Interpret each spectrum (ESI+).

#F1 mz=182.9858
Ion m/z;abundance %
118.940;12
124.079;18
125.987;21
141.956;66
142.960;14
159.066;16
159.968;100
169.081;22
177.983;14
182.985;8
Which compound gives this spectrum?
Reads as inorganic or metal-containing ion. Estimated probability 0.80. It comes off at 1.7 min.

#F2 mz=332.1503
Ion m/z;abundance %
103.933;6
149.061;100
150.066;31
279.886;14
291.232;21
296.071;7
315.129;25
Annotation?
Tentative composition C18H22NO5+. A better scan would help confirm this. Estimated probability 0.79. It comes off at 1.8 min.
Fragment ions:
  m/z 149.061 C9H9O2+ loss of C9H13NO3

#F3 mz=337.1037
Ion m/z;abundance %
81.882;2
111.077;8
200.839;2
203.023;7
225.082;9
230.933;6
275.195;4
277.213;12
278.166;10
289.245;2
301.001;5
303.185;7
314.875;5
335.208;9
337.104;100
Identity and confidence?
Tentative composition C18H18NaO5+. This ion alone may not settle the call. It comes off at 1.8 min.

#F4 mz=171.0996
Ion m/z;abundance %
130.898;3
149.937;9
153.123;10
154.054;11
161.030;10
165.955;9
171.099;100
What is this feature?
Tentative composition C7H16NaO3+. A better scan would help confirm this. It comes off at 2.2 min.

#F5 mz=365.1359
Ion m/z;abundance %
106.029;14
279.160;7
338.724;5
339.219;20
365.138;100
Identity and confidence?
Tentative composition C20H22NaO5+. This ion alone may not settle the call. It comes off at 2.2 min.

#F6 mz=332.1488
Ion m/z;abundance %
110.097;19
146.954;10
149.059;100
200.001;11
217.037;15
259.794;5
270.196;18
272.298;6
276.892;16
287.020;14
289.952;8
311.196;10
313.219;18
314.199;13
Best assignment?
Tentative composition C18H22NO5+. Estimated probability 0.80. It comes off at 2.5 min.
Fragment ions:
  m/z 110.097 C7H12N+
  m/z 149.059 C9H9O2+ loss of C9H13NO3

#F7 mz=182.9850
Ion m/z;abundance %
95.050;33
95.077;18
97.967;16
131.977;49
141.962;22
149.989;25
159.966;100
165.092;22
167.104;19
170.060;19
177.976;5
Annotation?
Reads as inorganic or metal-containing ion. A better scan would help confirm this. Estimated probability 0.77. It comes off at 2.7 min.

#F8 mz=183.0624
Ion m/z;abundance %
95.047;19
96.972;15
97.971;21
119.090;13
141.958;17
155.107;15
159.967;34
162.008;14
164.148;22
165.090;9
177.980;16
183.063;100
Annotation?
Reads as inorganic or metal-containing ion. A better scan would help confirm this. Estimated probability 0.78. It comes off at 2.7 min.

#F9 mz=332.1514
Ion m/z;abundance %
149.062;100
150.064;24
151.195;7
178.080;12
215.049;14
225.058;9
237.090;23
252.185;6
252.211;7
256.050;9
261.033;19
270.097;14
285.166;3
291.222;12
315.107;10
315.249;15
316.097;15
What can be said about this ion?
Tentative composition C18H22NO5+. A better scan would help confirm this. Some main peaks are unassigned, so the spectrum may be mixed. It comes off at 3.0 min.

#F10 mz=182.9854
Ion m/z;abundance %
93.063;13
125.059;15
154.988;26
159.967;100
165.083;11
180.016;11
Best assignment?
Reads as inorganic or metal-containing ion. A better scan would help confirm this. Estimated probability 0.70. It comes off at 3.1 min.

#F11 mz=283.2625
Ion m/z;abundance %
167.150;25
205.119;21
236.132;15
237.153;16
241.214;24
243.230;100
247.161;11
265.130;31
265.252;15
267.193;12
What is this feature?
Losses from the precursor: H2O to 265.252, C3H6 to 241.214. It comes off at 3.2 min.

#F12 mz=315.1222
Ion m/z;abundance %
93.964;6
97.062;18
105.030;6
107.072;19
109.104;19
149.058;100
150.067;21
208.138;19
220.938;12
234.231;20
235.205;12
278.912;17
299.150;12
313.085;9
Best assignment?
Tentative composition C18H19O5+. Some main peaks are unassigned, so the spectrum may be mixed. It comes off at 3.3 min.

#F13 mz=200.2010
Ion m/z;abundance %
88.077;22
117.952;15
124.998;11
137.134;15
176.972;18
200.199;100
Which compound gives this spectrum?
Ion formula C12H26NO+; adduct and structure open. It comes off at 3.3 min.

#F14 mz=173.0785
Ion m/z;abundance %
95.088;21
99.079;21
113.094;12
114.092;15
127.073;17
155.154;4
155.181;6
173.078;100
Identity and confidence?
Losses from the precursor: CH2O2 to 127.073, C2H2O3 to 99.079. It comes off at 3.6 min.

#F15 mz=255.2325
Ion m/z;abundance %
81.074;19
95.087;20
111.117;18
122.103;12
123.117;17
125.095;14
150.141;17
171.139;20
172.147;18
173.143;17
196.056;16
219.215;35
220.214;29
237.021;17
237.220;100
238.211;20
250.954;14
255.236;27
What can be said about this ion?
C16H31O2+; most likely C16H30O2 as [M+H]+. No structure assigned. It comes off at 3.6 min.

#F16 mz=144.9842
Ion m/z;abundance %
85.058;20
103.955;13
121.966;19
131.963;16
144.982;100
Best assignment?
Reads as inorganic or metal-containing ion. Estimated probability 0.80. It comes off at 3.8 min.

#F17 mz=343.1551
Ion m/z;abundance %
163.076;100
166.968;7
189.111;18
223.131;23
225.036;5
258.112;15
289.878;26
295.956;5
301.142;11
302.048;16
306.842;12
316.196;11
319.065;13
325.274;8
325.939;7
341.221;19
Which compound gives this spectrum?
[M+H]+ of C20H22O5; probably Di(propylene glycol) dibenzoate, CC(COCC(C)OC(=O)c1ccccc1)OC(=O)c1ccccc1 or a near isomer. A better scan would help confirm this. Estimated probability 0.72. It comes off at 3.8 min.
Fragment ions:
  m/z 163.076 C10H11O2+ loss of C10H12O3
  m/z 189.111 C9H17O4+ loss of C11H6O
  m/z 223.131 C13H19O3+ loss of C7H4O2
  m/z 301.142 C18H21O4+ loss of C2H2O
Possible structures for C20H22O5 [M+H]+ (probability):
  Di(propylene glycol) dibenzoate, CC(COCC(C)OC(=O)c1ccccc1)OC(=O)c1ccccc1 0.28
  2-(2-benzoyloxypropoxy)propyl benzoate, CC(COC(=O)c1ccccc1)OCC(C)OC(=O)c1ccccc1 0.16
  3-(3-benzoyloxypropoxy)propyl benzoate, O=C(OCCCOCCCOC(=O)c1ccccc1)c1ccccc1 0.07
  3-(2-benzoyloxypropoxy)propyl benzoate, CC(COCCCOC(=O)c1ccccc1)OC(=O)c1ccccc1 0.07
  none of these 0.42

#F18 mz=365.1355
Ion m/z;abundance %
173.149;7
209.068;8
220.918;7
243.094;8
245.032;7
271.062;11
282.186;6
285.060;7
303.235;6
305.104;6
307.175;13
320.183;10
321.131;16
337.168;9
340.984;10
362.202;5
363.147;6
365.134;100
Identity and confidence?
Tentative composition C20H22NaO5+. This ion alone may not settle the call. It comes off at 3.9 min.

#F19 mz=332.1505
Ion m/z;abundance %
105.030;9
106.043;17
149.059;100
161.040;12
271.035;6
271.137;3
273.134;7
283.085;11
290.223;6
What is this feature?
Tentative composition C18H22NO5+. A better scan would help confirm this. Estimated probability 0.81. It comes off at 3.9 min.
Fragment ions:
  m/z 149.059 C9H9O2+ loss of C9H13NO3
Possible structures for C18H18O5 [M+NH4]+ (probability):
  Diethylene glycol dibenzoate, O=C(OCCOCCOC(=O)c1ccccc1)c1ccccc1 0.29
  none of these 0.71

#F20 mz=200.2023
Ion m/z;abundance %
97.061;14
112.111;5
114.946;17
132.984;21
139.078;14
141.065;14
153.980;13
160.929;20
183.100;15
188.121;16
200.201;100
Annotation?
Tentative composition C12H26NO+. A better scan would help confirm this. It comes off at 4.0 min.

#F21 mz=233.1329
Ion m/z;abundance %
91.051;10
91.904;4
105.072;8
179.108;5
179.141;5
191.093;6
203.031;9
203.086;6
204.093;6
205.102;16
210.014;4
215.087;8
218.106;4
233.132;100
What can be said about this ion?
Ion formula C18H17+; adduct and structure open. A better scan would help confirm this. It comes off at 4.1 min.

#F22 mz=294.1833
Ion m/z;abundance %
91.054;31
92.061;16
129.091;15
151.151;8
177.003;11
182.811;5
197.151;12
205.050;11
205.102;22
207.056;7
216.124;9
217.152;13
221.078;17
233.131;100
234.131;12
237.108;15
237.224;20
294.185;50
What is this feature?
Tentative composition C20H24NO+. Estimated probability 0.60. It comes off at 4.2 min.
Fragment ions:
  m/z 91.054 C7H7+
  m/z 205.102 C16H13+ loss of C4H11NO
  m/z 233.131 C18H17+ loss of C2H7NO
  m/z 294.185 precursor

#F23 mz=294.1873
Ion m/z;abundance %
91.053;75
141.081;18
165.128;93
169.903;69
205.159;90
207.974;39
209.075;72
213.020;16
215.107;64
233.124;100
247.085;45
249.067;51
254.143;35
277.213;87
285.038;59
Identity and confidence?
Fragments with one fitting formula: 165.128 C11H17O+. Candidate ion formulas, none certain: C17H28NOS+ 0.25. It comes off at 4.2 min.

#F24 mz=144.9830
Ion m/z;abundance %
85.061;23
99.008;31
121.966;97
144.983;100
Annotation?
Tentative composition C5H2N2NaS+. It comes off at 4.2 min.

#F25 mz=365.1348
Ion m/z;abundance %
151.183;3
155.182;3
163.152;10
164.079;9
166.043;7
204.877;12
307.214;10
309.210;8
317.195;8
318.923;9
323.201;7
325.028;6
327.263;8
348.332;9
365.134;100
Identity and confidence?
Ion formula C20H22NaO5+; adduct and structure open. This ion alone may not settle the call. It comes off at 4.5 min.

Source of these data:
Instrument: maXis
Run type: blank
Study: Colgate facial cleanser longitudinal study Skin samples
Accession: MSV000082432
